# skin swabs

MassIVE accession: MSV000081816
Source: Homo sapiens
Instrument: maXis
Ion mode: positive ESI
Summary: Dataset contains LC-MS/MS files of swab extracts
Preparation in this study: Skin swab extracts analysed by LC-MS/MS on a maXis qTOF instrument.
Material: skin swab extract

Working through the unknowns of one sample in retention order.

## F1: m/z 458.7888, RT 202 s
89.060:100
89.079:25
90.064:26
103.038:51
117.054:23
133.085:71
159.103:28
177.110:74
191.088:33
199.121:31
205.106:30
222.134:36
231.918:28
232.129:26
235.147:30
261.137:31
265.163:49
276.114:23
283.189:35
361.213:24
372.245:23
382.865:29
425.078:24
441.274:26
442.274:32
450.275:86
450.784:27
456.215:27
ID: Low-mass fragments fit 117.054 C5H9O3+, 103.038 C4H7O3+, 89.060 C4H9O2+. Commonly read as 89.060 (polyethylene glycol unit), though other structures fit.

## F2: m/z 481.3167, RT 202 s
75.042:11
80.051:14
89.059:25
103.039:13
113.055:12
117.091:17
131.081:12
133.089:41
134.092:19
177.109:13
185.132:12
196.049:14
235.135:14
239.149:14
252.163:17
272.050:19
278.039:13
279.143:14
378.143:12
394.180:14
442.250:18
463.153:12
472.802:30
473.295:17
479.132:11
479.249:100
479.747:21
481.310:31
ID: Ion formula probably C25H46NaO7+. This spectrum alone may not be enough to confirm it. Some main peaks are unassigned, so the spectrum may be mixed.

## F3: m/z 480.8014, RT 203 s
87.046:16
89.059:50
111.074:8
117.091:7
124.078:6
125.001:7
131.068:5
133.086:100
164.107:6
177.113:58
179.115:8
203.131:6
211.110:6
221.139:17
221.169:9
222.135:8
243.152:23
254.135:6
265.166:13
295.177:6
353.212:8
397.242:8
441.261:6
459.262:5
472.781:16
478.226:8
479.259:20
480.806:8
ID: Low-mass fragments fit 89.059 C4H9O2+, 87.046 C4H7O2+. Commonly read as 89.059 (polyethylene glycol unit), though other structures fit.

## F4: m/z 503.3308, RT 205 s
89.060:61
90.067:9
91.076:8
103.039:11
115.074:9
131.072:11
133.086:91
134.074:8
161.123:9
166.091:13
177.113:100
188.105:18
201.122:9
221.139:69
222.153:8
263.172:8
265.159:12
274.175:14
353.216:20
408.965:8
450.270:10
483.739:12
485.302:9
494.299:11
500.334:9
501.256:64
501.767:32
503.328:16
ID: Low-mass fragments fit 91.076 C4H11O2+, 89.060 C4H9O2+. Commonly read as 89.060 (polyethylene glycol unit), though other structures fit.

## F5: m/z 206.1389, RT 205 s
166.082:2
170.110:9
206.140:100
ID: Ion formula probably C9H20NO4+. A better scan would help confirm this.

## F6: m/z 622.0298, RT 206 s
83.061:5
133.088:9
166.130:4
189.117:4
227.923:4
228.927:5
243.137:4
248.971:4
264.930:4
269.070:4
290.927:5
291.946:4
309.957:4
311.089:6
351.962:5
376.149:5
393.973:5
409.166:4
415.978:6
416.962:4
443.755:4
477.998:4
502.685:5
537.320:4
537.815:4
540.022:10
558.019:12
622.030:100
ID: Neutral losses: CH2O2 + H2O to 558.019. Low-mass fragments fit 83.061 C4H7N2+.

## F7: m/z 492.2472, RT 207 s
89.059:98 <C4H9O2+>
131.067:16
131.106:15 <C7H15O2+>
133.088:86
155.098:24
164.105:21 <C10H14NO+>
165.069:14 <C13H9+>
175.098:18 <C8H15O4+>
177.114:100
193.058:16
199.133:26 <C11H19O3+>
217.108:13 <C10H17O5+>
221.138:27 <C10H21O5+>
237.075:24 <C12H13O5+>
243.157:22 <C13H23O4+>
257.146:19
265.158:38 <C19H21O+>
281.098:13
283.170:17 <C19H23O2+>
308.083:18
326.130:13
369.165:18
418.702:19
425.197:15 <C18H33O11+ (loss of C4H5N)>
448.199:14
475.221:27 <C22H35O11+ (loss of NH3)>
485.296:16
486.267:17
ID: Ion formula C22H38NO11+; adduct and structure open. Likely class: Benzene and substituted derivatives. A better scan would help confirm this.

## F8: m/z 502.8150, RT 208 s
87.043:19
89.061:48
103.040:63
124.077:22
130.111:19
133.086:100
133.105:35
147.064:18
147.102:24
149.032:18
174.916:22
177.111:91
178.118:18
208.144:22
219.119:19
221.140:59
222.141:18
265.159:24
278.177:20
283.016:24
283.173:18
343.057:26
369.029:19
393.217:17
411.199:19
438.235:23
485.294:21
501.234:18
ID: Low-mass fragments fit 89.061 C4H9O2+, 87.043 C4H7O2+. Commonly read as 89.061 (polyethylene glycol unit), though other structures fit.

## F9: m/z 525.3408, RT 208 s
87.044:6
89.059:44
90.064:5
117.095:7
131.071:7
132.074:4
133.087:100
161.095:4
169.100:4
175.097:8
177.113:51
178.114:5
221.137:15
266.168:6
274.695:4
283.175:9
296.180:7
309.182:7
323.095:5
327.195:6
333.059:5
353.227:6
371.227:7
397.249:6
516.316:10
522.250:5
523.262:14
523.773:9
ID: Low-mass fragments fit 89.059 C4H9O2+, 87.044 C4H7O2+. Commonly read as 89.059 (polyethylene glycol unit), though other structures fit.

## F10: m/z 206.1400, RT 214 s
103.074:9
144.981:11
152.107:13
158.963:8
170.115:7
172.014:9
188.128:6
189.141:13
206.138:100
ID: Ion formula C9H20NO4+; adduct and structure open. A better scan would help confirm this.

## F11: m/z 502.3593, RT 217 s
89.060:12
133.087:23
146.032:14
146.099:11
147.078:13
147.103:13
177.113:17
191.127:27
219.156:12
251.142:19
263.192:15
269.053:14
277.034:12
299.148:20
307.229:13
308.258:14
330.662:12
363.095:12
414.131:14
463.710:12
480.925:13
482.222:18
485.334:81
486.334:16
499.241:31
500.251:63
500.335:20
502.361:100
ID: Neutral losses: NH3 to 485.334. Low-mass fragments fit 89.060 C4H9O2+. Commonly read as 89.060 (polyethylene glycol unit), though other structures fit.

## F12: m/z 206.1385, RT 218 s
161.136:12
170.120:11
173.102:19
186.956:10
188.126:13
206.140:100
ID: Ion formula probably C9H20NO4+.

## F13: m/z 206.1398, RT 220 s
76.080:9
186.959:6
187.100:2
188.130:23 <C9H18NO3+ (loss of H2O)>
206.137:100 <precursor>
ID: Tentatively Dexpanthenol, CC(C)(CO)C(O)C(=O)NCCCO (C9H19NO4, [M+H]+).
Possible structures for C9H19NO4 [M+H]+ (probability): Dexpanthenol, CC(C)(CO)C(O)C(=O)NCCCO: 0.59; something else: 0.41

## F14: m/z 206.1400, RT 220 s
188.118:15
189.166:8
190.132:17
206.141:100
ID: Ion formula C9H20NO4+; adduct and structure open. A better scan would help confirm this.

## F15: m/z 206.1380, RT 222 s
154.989:9
170.118:12 <C9H16NO2+ (loss of 2 H2O)>
188.127:30 <C9H18NO3+ (loss of H2O)>
188.877:11
189.776:6
191.001:11
206.139:100 <precursor>
ID: Tentatively Dexpanthenol, CC(C)(CO)C(O)C(=O)NCCCO (C9H19NO4, [M+H]+).
Possible structures for C9H19NO4 [M+H]+ (probability): Dexpanthenol, CC(C)(CO)C(O)C(=O)NCCCO: 0.51; 2-propylazepane-3,4,5,6-tetrol, CCCC1NCC(O)C(O)C(O)C1O: 0.06; 2-(hydroxymethyl)-6-propylpiperidine-3,4,5-triol, CCCC1NC(CO)C(O)C(O)C1O: 0.06; something else: 0.37

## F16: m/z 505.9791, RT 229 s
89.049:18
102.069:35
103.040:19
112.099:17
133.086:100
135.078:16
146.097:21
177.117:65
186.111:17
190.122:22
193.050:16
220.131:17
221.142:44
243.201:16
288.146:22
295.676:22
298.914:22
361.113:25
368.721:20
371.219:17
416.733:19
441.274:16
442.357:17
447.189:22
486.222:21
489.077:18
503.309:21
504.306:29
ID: No confident match or formula.

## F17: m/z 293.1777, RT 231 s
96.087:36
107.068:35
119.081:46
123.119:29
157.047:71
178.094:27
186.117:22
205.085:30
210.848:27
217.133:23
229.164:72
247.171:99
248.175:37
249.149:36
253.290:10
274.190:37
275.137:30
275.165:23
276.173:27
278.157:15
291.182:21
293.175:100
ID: Ion formula probably C17H25O4+. A better scan would help confirm this. Some main peaks are unassigned, so the spectrum may be mixed.

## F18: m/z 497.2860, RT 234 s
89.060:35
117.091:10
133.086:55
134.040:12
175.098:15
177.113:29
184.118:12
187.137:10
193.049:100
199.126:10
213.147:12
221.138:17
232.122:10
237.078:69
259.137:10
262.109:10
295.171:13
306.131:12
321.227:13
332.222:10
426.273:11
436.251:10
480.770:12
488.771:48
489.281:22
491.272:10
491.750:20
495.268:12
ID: Low-mass fragments fit 89.060 C4H9O2+. Commonly read as 89.060 (polyethylene glycol unit), though other structures fit.

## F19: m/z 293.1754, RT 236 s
93.071:9 <C7H9+>
107.086:5 <C8H11+>
109.114:7
119.085:6 <C9H11+>
123.093:6
145.098:8
159.121:5
160.086:3
163.119:6
165.091:14 <C10H13O2+>
173.075:6
177.091:6 <C11H13O2+>
185.894:6
201.155:3
220.177:5
229.161:20
233.183:3
247.169:100 <C16H23O2+ (loss of CH2O2)>
248.141:7
248.173:27
251.181:5
257.154:11 <C17H21O2+ (loss of 2 H2O)>
265.096:5
275.160:6
275.209:4
288.195:8
291.160:7
293.173:62 <precursor>
ID: Likely formula C17H24O4 ([M+H]+, ion C17H25O4+).
